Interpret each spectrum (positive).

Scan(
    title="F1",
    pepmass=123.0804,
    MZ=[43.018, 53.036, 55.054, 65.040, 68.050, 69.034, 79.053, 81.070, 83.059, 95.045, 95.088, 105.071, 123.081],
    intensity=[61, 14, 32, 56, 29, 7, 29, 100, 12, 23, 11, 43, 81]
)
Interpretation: Ion C8H11O+, likely [M+H]+ of C8H10O; structure open. RT = 13.8 min.
Candidates for C8H10O [M+H]+, with the chance of each: 5-methylbicyclo[3.2.0]hept-3-en-6-one, CC12C=CCC1CC2=O 0.14 | 1-methylbicyclo[2.2.1]hept-5-en-2-one, CC12C=CC(CC1=O)C2 0.12 | 3-methylbicyclo[3.2.0]hept-3-en-6-one, CC1=CC2C(=O)CC2C1 0.09 | 2-methylbicyclo[3.2.0]hept-3-en-6-one, CC1C=CC2C(=O)CC12 0.03 | something else 0.62
Peak assignments: 123.081 = C8H11O+ precursor | 105.071 = C8H9+ loss of H2O | 81.070 = C6H9+ loss of C2H2O | 79.053 = C6H7+ loss of C2H4O | 69.034 = C4H5O+ loss of C4H6 | 65.040 = C5H5+ loss of C3H6O | 55.054 = C4H7+ loss of C4H4O | 43.018 = C2H3O+ loss of C6H8

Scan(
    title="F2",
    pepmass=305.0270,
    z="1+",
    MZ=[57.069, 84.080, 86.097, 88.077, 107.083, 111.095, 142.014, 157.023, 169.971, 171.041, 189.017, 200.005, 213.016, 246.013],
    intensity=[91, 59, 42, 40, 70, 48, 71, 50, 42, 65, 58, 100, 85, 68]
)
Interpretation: Fragments with one fitting formula: 142.014 C5H4NO4+, 88.077 C4H10NO+, 86.097 C5H12N+, 84.080 C5H10N+, 57.069 C4H9+. Often a marker: 86.097 (leucine or isoleucine immonium), 84.080 (lysine or pipecolate immonium); isomers are possible. Candidate ion formulas, none certain: C10H13N2O5S2+ (score 0.34, explains 77%). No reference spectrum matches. RT = 13.9 min

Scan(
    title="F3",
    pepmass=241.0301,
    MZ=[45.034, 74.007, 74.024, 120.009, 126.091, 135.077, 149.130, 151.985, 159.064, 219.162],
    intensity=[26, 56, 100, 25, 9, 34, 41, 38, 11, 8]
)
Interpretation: [M+H]+ of C6H12N2O4S2, probably Cystine, NC(CSSCC(N)C(=O)O)C(=O)O. Class: Carboxylic acids and derivatives. RT = 14.1 min.
Candidates for C6H12N2O4S2 [M+H]+, with the chance of each: Cystine, NC(CSSCC(N)C(=O)O)C(=O)O 0.76 | something else 0.24
Peak assignments: 135.077 = C4H11N2O3+ loss of C2H2OS2 | 74.024 = C2H4NO2+ loss of C4H9NO2S2 | 74.007 = C2H4NS+ loss of C4H9NO4S | 45.034 = C2H5O+ loss of C4H8N2O3S2

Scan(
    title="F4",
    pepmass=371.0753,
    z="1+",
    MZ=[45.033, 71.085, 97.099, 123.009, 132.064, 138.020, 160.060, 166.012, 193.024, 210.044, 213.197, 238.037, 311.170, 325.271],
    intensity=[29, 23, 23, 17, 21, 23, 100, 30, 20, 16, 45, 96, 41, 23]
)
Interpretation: Fragments with one fitting formula: 71.085 C5H11+, 45.033 C2H5O+. No confident formula. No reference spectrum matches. RT = 14.1 min

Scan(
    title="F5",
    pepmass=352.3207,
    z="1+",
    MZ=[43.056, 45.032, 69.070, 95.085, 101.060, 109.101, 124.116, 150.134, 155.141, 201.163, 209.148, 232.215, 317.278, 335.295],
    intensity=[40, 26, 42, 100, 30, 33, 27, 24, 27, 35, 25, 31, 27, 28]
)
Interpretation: Composition C22H42NO2+; not identified further. Some main peaks are unassigned, so the spectrum may be mixed. RT = 18.7 min

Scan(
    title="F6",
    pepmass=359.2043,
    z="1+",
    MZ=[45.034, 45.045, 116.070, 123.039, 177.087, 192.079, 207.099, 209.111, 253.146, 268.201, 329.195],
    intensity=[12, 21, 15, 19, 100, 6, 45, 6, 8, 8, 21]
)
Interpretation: Losses from the precursor: CH2O to 329.195. Fragments with one fitting formula: 116.070 C5H10NO2+, 45.034 C2H5O+. No confident formula. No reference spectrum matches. RT = 19.8 min

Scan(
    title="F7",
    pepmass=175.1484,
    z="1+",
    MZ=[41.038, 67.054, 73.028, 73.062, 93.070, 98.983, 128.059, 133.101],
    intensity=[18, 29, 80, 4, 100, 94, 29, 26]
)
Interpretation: Ion formula probably C13H19+. RT = 21.1 min

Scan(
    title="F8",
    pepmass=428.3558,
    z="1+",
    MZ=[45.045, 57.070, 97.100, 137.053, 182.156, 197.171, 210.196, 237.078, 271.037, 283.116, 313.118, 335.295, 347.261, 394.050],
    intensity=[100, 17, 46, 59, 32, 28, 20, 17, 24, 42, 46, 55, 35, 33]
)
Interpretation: Fragments with one fitting formula: 97.100 C7H13+, 57.070 C4H9+. No confident formula. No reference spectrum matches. RT = 21.1 min

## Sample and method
Organism or sample type: Homo sapiens
Mass spectrometer: 6545 Q-TOF LC/MS
Sample: dose: 2 uL injection
Project: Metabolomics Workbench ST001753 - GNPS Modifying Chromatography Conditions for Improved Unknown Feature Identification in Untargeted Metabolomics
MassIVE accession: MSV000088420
